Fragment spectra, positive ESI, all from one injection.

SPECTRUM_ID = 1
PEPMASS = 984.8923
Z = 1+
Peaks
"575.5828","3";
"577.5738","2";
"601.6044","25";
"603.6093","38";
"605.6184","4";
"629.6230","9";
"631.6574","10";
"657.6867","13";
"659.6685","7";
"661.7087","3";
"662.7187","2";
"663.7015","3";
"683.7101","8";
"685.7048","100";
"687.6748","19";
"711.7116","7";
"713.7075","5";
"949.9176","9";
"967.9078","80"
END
Ion formula probably C63H118NO6+. This scan alone may not settle the call. tR 4357 s.

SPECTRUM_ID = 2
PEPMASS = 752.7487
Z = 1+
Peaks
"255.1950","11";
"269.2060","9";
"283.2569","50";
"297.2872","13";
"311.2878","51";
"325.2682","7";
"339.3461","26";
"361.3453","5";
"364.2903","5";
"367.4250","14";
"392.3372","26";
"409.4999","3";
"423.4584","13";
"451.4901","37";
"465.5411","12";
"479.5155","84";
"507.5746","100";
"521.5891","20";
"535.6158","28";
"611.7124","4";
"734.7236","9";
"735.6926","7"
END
Ion formula probably C48H98NO4+. tR 4358 s.

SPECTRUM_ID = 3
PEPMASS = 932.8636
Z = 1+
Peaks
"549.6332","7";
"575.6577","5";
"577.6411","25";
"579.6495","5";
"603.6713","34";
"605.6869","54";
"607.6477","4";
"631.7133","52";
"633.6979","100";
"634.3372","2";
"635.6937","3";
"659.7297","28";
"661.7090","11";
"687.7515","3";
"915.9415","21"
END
Ion formula probably C59H114NO6+. tR 4359 s.

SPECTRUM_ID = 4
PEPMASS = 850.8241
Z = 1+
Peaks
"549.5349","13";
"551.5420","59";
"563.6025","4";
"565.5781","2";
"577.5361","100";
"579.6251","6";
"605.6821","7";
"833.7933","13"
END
Ion formula probably C54H108NO5+. This scan alone may not settle the call. Much of the strong signal is not assigned to this ion. tR 4360 s.

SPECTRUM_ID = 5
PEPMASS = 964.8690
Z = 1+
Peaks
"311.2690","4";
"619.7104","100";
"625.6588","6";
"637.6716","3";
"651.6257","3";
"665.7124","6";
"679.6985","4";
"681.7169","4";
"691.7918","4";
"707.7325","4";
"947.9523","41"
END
Ion formula probably C63H114NO5+. tR 4361 s.
Peak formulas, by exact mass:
m/z 619.7104 C44H91+

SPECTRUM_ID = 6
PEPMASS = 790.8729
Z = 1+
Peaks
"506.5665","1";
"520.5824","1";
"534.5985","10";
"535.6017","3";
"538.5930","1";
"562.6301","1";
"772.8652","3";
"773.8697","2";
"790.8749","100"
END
Tentatively N,N-dioctadecyloctadecan-1-amine oxide, CCCCCCCCCCCCCCCCCC[N+]([O-])(CCCCCCCCCCCCCCCCCC)CCCCCCCCCCCCCCCCCC or a related isomer (C54H111NO, [M+H]+). Confidence 0.60. tR 4362 s.
Peak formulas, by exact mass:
m/z 790.8749 C54H112NO+ precursor
m/z 772.8652 C54H110N+ (loss of H2O)
m/z 562.6301 C39H80N+
m/z 538.5930 C36H76NO+
m/z 534.5985 C37H76N+
m/z 520.5824 C36H74N+
m/z 506.5665 C35H72N+
Structure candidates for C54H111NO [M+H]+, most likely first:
0.60 N,N-dioctadecyloctadecan-1-amine oxide, CCCCCCCCCCCCCCCCCC[N+]([O-])(CCCCCCCCCCCCCCCCCC)CCCCCCCCCCCCCCCCCC
0.40 none of these

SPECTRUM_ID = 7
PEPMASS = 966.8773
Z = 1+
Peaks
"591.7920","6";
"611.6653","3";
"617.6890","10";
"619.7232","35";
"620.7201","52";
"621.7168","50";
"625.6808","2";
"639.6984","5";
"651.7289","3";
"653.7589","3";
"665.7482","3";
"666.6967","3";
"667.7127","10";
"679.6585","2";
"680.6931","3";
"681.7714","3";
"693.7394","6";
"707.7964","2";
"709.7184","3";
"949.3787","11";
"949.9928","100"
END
Ion formula probably C63H114NO5+. The selected precursor is its M+2 isotope peak. tR 4365 s.

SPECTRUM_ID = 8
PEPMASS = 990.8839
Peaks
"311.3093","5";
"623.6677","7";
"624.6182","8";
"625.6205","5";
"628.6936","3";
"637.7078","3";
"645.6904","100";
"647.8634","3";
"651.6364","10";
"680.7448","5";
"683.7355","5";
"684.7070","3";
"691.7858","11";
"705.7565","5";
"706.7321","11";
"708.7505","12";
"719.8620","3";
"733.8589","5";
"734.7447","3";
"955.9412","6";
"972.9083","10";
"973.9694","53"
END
Ion formula probably C65H116NO5+. tR 4366 s.
Peak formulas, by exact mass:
m/z 708.7505 C51H96+•
m/z 645.6904 C45H89O+

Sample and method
Organism: Homo sapiens
Instrument: LTQ Orbitrap Velos
Sample: material: Calu-3 2B4 cells; method: lipidomics, positive mode; treatment: mock infection; time: 7 hours
Data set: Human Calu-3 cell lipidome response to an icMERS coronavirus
